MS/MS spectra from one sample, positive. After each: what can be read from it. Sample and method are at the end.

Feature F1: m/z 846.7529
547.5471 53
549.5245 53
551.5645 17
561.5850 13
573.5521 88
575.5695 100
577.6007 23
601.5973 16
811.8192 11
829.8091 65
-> Tentative composition C53H100NO6+. A better scan would help confirm this. RT = 27.6 min

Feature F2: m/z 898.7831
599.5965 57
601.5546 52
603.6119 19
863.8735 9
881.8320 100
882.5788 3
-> Tentative composition C57H104NO6+. A better scan would help confirm this. RT = 27.7 min

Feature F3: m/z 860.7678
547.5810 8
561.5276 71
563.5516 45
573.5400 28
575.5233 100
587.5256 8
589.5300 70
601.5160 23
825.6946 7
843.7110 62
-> Ion C54H102NO6+, likely [M+NH4]+ of C54H98O6; structure open. RT = 27.6 min

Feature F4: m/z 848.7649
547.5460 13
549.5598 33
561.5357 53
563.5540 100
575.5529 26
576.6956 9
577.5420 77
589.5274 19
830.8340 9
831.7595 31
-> Ion formula C53H102NO6+; adduct and structure open. A better scan would help confirm this. RT = 27.7 min

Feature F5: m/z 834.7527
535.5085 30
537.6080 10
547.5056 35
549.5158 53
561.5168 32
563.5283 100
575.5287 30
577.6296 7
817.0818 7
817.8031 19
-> Tentative composition C52H100NO6+. RT = 27.7 min

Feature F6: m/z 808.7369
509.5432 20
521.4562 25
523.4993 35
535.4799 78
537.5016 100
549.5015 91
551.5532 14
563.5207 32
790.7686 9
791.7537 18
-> Tentative composition C50H98NO6+. RT = 27.6 min

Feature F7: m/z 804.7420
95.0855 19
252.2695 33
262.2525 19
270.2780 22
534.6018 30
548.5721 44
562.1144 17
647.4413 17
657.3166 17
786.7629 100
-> Tentative composition C51H98NO5+. RT = 27.6 min

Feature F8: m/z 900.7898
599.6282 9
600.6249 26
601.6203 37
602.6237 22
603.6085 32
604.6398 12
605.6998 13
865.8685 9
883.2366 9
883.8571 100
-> Tentative composition C57H104NO6+. What was isolated is the M+2 isotope of that ion. RT = 27.7 min

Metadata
Source given for the study: soil microbial community
Mass spectrometer: LTQ Orbitrap Velos Pro
Time: 180 min after wet-up
Treatment: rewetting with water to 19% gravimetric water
Material: arid grassland soil
Method: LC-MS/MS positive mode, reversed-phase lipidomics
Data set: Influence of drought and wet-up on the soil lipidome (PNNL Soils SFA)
Keywords: soil lipidomics, drought, wet-up
Accession: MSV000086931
